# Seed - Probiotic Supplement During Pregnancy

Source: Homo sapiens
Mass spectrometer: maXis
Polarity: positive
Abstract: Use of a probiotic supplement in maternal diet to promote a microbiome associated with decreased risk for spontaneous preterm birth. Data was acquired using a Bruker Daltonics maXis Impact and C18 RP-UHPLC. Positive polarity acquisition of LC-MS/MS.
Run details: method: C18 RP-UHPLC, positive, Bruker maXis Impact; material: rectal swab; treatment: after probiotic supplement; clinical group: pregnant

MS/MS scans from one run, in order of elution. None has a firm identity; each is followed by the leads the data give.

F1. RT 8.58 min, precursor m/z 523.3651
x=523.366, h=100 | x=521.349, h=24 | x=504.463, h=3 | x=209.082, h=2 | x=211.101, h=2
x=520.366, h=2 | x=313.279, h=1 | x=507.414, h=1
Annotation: Tentative composition C28H52NaO7+. This scan alone may not settle the call.

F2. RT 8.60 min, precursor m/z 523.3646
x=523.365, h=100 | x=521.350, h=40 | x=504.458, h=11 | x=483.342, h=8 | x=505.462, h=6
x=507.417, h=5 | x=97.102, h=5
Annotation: Tentative composition C28H52NaO7+. This scan alone may not settle the call.

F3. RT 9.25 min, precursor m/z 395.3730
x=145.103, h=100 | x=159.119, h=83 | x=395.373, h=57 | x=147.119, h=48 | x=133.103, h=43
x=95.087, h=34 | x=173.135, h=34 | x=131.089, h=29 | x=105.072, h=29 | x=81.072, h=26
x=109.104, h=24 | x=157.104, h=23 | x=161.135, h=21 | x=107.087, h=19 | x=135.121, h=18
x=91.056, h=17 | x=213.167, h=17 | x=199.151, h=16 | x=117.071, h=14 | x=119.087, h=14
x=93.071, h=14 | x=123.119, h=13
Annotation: Low-mass fragments fit 123.119 C9H15+, 107.087 C8H11+, 95.087 C7H11+, 93.071 C7H9+, 81.072 C6H9+.

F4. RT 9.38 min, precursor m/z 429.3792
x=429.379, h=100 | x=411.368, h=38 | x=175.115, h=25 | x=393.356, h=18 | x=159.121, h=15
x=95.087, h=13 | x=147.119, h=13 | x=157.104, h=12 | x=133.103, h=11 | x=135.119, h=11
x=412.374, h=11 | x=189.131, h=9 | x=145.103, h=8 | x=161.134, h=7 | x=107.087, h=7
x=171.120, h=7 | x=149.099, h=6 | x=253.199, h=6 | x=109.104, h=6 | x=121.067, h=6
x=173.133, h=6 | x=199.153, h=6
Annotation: Losses from the precursor: H2O to 411.368, 2 H2O to 393.356. Low-mass fragments fit 107.087 C8H11+, 95.087 C7H11+.

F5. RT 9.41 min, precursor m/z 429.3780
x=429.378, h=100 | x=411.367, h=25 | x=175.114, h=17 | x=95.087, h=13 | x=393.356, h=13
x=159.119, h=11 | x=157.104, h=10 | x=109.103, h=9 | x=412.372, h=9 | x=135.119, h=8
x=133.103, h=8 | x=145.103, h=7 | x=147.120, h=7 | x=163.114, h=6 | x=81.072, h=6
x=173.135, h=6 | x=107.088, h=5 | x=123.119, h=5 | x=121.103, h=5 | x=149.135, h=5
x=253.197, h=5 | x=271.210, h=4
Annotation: Tentatively CCC(CCC(C)C1CCC2C3C(=O)C=C4CC(O)CCC4(C)C3CCC12C)C(C)C or a related isomer (C29H48O2, [M+H]+).

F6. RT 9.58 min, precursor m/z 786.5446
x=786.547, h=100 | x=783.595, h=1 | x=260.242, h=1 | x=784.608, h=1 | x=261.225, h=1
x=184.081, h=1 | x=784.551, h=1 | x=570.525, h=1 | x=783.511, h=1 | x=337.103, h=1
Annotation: Tentative composition C44H78NNaO7P+. This ion alone may not settle the call.

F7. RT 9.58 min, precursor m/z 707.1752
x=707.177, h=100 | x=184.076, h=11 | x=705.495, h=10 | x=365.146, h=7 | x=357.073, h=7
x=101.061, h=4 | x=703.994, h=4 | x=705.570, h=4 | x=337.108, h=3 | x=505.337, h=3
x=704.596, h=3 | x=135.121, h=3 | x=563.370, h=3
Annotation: Reads as siloxane background ion. This scan alone may not settle the call.

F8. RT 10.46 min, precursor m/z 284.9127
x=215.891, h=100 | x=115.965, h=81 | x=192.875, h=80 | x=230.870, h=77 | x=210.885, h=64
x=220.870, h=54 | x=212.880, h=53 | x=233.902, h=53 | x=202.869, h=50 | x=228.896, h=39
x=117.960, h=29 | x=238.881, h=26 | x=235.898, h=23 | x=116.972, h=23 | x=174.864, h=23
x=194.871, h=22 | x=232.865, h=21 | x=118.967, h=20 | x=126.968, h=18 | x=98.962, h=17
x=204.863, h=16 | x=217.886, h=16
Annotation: Reads as inorganic or metal-containing ion.

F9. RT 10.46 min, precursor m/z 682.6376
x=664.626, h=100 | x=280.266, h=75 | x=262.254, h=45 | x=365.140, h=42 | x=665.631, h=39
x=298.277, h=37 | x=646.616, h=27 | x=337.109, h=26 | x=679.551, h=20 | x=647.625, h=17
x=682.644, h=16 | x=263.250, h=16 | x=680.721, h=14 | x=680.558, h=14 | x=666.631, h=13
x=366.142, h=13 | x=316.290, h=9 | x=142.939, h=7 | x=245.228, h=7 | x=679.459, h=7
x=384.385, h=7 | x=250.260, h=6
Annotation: Likely formula C42H83NO5 ([M+H]+, ion C42H84NO5+).
Peak assignments: m/z 245.228 C18H29+ | m/z 262.254 C18H32N+ | m/z 280.266 C18H34NO+ | m/z 298.277 C18H36NO2+ | m/z 384.385 C24H50NO2+ | m/z 646.616 C42H80NO3+ loss of 2 H2O | m/z 664.626 C42H82NO4+ loss of H2O

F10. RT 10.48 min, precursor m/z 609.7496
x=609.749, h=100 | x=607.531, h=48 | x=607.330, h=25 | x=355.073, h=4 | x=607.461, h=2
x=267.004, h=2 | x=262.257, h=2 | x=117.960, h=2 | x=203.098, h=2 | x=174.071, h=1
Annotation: Reads as siloxane background ion. This scan alone may not settle the call.

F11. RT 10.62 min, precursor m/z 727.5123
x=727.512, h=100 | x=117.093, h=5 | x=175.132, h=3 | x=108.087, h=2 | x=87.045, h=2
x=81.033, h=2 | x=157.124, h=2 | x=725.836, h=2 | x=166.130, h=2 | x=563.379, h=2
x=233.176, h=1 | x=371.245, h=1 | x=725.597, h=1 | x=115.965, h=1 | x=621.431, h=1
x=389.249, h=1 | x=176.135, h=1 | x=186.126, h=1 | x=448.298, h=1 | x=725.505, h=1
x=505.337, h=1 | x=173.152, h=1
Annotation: Low-mass fragments fit 117.093 C6H13O2+, 87.045 C4H7O2+.

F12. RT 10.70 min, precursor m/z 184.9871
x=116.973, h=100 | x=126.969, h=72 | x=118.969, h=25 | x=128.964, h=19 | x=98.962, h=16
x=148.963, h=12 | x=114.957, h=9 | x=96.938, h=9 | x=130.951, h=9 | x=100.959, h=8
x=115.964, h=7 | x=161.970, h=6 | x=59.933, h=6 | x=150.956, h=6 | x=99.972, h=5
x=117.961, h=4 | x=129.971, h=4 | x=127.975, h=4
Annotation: Reads as inorganic or metal-containing ion.

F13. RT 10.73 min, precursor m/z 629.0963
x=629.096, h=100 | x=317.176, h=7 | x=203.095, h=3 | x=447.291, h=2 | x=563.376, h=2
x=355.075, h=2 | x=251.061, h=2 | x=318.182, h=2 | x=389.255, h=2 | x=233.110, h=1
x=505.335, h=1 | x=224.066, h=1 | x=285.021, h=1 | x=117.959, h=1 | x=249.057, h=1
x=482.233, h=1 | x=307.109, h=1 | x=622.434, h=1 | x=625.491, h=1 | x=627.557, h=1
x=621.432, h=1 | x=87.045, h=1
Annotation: Reads as siloxane background ion. This scan alone may not settle the call.

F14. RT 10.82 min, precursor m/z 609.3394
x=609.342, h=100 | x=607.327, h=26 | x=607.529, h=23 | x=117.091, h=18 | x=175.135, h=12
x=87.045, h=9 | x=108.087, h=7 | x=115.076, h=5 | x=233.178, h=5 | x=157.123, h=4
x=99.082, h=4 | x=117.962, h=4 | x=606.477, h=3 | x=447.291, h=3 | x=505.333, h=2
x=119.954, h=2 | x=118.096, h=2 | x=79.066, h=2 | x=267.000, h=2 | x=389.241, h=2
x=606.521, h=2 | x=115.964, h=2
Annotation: Losses from the precursor: C6H10O5 to 447.291. Low-mass fragments fit 87.045 C4H7O2+.

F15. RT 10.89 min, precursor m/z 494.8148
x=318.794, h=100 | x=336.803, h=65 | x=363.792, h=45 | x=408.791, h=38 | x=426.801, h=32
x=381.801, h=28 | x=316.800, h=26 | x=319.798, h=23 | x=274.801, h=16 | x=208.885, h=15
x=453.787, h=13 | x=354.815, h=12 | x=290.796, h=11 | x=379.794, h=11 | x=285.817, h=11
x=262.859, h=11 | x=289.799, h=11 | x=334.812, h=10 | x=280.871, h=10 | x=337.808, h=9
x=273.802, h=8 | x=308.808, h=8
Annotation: Reads as inorganic or metal-containing ion.
